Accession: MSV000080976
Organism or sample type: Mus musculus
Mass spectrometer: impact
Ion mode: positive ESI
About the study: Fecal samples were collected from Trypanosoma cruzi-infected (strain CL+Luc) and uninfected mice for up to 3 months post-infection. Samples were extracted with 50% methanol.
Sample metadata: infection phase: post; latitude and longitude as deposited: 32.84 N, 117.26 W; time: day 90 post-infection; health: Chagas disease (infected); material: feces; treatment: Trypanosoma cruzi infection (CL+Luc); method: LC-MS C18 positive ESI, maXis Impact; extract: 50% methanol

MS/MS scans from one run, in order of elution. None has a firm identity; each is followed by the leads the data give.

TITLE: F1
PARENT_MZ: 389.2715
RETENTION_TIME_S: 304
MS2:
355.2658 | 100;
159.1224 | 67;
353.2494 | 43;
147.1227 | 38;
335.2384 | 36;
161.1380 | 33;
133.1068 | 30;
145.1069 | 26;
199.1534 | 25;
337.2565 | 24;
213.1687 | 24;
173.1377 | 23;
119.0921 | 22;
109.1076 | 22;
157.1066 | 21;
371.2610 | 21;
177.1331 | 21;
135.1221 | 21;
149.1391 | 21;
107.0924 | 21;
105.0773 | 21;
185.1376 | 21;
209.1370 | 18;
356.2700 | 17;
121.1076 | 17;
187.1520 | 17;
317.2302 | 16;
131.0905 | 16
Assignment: Fragment formulas: 371.2610 C24H35O3+, 353.2494 C24H33O2+, 335.2384 C24H31O+, 317.2302 C24H29+. The ion is C24H37O4+. Much of the strong signal is not assigned to this ion.

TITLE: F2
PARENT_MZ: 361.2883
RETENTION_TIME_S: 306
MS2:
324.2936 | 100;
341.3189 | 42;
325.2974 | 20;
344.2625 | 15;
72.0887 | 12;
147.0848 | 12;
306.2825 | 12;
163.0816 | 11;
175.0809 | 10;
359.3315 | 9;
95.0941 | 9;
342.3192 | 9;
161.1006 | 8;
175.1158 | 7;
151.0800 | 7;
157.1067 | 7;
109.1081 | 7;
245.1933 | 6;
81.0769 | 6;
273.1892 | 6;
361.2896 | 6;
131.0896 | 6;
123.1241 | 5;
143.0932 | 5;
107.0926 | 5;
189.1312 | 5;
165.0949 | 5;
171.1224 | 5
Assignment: The ion is C22H37N2O2+. This scan alone may not settle the call. Much of the strong signal is not assigned to this ion.

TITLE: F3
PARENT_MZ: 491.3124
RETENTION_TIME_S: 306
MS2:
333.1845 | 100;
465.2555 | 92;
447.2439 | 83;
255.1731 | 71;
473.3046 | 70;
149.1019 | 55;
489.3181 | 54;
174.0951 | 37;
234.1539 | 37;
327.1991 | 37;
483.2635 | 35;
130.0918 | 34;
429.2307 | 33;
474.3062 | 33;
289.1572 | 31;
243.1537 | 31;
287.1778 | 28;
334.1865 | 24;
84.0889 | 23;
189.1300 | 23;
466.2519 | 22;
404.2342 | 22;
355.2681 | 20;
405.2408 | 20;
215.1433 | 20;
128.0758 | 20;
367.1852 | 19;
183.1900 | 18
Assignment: Ion formula probably C27H43N2O6+. This scan alone may not settle the call.

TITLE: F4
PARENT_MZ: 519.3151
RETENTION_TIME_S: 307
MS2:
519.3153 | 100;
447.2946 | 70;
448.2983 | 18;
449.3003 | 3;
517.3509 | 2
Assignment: C24H48NaO10+; most likely C24H48O10 as [M+Na]+. No structure assigned. Class: Carboxylic acids and derivatives. (p = 0.85).
Structure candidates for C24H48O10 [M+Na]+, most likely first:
- CC(O)COC(C)COC(C)COC(C)COC(C)COC(C)COC(C)COCCC(=O)O: 0.22
- CC(O)COC(C)COC(C)COC(C)COC(C)COC(C)COC(C)COC(C)C(=O)O (in silico): 0.04
- CCCCCCCOCCOCCOCCOCCOCCOCCOCCOCCC(=O)O: 0.03
- CC(CO)OCC(C)OCC(C)OCC(C)OCC(C)OCC(C)OCC(C)OCCC(=O)O (in silico): 0.03
- other: 0.68

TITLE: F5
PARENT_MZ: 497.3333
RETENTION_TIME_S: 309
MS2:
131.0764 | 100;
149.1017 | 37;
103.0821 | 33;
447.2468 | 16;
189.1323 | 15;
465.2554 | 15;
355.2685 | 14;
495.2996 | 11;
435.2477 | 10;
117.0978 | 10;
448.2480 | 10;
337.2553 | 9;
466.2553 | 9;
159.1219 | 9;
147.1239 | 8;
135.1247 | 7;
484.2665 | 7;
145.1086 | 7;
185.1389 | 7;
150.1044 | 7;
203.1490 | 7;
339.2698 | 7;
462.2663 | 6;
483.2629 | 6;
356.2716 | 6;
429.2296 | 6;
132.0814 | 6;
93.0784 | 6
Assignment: Ion formula probably C24H49O10+. Another ion of the same compound would help confirm this. Much of the strong signal is not assigned to this ion.

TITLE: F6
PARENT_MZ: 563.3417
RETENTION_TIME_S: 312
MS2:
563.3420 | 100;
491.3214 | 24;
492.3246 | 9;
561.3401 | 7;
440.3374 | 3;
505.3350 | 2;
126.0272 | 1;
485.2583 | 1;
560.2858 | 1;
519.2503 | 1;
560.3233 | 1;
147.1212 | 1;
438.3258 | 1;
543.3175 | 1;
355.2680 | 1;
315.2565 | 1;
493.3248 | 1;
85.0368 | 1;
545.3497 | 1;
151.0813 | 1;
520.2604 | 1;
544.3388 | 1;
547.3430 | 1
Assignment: Ion formula probably C27H51N2O8S+. This scan alone may not settle the call. (p = 0.55).
Structure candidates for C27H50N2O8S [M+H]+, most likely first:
- C[N+](C)(C)CC(CC(=O)[O-])OC(=O)CCCCCCCC=CCCCCCCCC(=O)NCCS(=O)(=O)O (in silico): 0.10
- other: 0.90

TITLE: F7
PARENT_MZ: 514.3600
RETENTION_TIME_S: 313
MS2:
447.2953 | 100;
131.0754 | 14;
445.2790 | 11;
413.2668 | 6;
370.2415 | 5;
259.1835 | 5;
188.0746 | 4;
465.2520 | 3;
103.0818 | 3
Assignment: C24H52NO10+; most likely C24H48O10 as [M+NH4]+. No structure assigned. This scan alone may not settle the call. (p = 0.72).
Structure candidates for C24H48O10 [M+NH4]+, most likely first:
- CC(O)COC(C)COC(C)COC(C)COC(C)COC(C)COC(C)COC(C)C(=O)O (in silico): 0.13
- other: 0.87

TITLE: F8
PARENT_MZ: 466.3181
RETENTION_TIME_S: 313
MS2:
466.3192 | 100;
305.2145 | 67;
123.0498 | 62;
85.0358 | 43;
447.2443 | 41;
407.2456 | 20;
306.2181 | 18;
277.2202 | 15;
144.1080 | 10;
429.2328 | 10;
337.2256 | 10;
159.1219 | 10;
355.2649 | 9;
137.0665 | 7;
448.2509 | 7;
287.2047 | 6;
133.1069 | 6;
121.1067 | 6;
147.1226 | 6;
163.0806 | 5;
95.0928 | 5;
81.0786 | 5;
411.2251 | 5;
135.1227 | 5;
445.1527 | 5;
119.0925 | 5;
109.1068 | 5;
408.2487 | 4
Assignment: Fragment formulas: 407.2456 C23H35O6+, 305.2145 C19H29O3+. C26H44NO6+; most likely C26H43NO6 as [M+H]+. No structure assigned.

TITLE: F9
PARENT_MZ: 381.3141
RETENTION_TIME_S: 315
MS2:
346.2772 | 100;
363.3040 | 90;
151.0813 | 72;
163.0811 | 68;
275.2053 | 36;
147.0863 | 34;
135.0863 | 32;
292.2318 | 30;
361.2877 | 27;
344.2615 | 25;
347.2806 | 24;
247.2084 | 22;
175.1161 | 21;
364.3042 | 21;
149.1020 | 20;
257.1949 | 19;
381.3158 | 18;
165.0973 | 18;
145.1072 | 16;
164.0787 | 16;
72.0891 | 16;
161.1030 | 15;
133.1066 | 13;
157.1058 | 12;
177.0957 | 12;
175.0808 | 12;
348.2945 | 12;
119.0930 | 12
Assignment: Fragment formulas: 363.3040 C22H39N2O2+, 346.2772 C22H36NO2+. Ion formula probably C22H41N2O3+. Much of the strong signal is not assigned to this ion.

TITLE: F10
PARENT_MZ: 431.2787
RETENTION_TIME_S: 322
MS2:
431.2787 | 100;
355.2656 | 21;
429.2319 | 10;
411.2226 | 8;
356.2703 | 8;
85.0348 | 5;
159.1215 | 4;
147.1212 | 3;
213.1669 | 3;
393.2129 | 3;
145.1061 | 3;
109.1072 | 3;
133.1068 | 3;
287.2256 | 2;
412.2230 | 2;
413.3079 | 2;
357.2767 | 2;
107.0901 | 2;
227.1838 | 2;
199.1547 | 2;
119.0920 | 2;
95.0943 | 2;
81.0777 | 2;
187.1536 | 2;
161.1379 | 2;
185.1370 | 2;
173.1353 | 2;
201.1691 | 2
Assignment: Assigned ions: 287.2256 C16H31O4+, 213.1669 C16H21+. cholic acid, CC(CCC(=O)O)C1CCC2C3C(O)CC4CC(O)CCC4(C)C3CC(O)C12C or a close isomer (C24H40O5, [M+Na]+).

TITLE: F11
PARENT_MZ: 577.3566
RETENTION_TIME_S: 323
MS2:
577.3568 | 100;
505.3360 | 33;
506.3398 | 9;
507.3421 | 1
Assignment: C27H54NaO11+; most likely C27H54O11 as [M+Na]+. No structure assigned. Class: Organooxygen compounds. Another ion of the same compound would help confirm this. (p = 0.81)

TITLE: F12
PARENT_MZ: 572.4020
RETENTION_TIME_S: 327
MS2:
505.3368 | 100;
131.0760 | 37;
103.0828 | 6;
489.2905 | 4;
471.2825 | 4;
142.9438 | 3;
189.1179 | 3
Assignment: C27H58NO11+; most likely C27H54O11 as [M+NH4]+. No structure assigned. This scan alone may not settle the call. (p = 0.91).
Structure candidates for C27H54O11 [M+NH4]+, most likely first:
- CC(O)COC(C)COC(C)COC(C)COC(C)COC(C)COC(C)COC(C)COC(C)C(=O)O (in silico): 0.19
- CC(O)COC(C)COC(C)COC(C)C(=O)OC(C)COC(C)COC(C)COC(C)COC(C)CO: 0.06
- CC(O)COC(C)COC(C)COC(C)COC(C)COC(C)COC(C)COC(C)COCCC(=O)O: 0.03
- other: 0.72

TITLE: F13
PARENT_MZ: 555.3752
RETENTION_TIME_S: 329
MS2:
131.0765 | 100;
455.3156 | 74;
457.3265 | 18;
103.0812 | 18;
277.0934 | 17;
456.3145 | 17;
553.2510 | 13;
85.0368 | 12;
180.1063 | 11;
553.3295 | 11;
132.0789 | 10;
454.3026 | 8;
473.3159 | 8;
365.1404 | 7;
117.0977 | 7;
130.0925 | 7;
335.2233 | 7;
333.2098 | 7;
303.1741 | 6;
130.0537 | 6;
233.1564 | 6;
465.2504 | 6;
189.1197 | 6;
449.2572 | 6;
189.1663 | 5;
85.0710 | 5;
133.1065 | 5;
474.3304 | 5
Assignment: Ion formula probably C27H55O11+. Another ion of the same compound would help confirm this. Much of the strong signal is not assigned to this ion.

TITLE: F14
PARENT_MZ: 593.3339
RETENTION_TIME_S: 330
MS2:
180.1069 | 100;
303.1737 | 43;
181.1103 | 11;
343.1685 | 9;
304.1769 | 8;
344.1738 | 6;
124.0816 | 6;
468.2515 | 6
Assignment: The ion is C33H45N4O6+.

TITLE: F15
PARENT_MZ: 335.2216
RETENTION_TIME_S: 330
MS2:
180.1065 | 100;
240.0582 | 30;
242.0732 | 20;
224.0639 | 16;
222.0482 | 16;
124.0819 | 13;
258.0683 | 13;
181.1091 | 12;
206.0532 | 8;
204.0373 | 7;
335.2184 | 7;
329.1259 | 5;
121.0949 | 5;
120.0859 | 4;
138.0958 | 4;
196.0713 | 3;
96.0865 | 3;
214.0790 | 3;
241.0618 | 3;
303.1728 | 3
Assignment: Ion formula probably C20H31O4+. This scan alone may not settle the call. Much of the strong signal is not assigned to this ion.

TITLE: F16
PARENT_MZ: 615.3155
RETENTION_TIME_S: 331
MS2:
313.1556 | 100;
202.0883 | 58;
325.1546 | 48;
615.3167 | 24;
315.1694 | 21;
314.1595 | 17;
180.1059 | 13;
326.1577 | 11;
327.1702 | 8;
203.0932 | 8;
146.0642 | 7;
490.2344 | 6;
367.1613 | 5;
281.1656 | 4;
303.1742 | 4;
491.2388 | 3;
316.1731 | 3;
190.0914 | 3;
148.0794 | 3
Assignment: [M+Na]+ of C33H44N4O6; best candidate, uncertain: Urobilinogen, CCC1=C(C)C(Cc2[nH]c(Cc3[nH]c(CC4NC(=O)C(C)=C4CC)c(C)c3CCC(=O)O)c(CCC(=O)O)c2C)NC1=O. (p = 0.56).
Structure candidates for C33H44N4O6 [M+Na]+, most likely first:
- Urobilinogen, CCC1=C(C)C(Cc2[nH]c(Cc3[nH]c(CC4NC(=O)C(C)=C4CC)c(C)c3CCC(=O)O)c(CCC(=O)O)c2C)NC1=O: 0.56
- CCC1=C(C)C(Cc2[nH]c(Cc3[nH]c(CC4NC(=O)C(CC)=C4C)c(C)c3CCC(=O)O)c(CCC(=O)O)c2C)NC1=O: 0.16
- other: 0.28

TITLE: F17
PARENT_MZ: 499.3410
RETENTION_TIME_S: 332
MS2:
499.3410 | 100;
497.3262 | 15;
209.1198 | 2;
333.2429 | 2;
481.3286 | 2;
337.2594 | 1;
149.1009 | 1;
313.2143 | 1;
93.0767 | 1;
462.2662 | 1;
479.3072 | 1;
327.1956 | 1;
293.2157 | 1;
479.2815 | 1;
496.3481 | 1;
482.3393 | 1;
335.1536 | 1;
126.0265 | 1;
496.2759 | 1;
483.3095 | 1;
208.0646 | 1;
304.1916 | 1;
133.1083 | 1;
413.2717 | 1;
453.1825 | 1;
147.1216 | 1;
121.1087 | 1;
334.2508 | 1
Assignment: Ion formula probably C29H48NaO5+. This scan alone may not settle the call.

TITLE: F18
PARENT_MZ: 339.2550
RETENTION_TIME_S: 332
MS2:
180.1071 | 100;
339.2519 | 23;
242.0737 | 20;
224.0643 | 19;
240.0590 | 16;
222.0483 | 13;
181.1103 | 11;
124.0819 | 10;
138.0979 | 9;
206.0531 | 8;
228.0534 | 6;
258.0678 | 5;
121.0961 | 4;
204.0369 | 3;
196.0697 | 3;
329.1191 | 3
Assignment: The ion is C18H36NaO4+. Another ion of the same compound would help confirm this. Much of the strong signal is not assigned to this ion.

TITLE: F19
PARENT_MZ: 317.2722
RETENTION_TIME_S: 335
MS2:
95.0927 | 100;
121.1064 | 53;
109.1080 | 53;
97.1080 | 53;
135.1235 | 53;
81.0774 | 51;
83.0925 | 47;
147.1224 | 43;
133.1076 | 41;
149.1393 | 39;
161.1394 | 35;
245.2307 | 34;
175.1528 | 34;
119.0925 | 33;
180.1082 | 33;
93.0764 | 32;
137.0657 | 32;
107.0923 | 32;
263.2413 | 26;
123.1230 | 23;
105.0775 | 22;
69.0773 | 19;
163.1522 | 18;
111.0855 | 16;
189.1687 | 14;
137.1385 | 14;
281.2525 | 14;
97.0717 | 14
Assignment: C18H37O4+; most likely C18H36O4 as [M+H]+. No structure assigned. Much of the strong signal is not assigned to this ion.
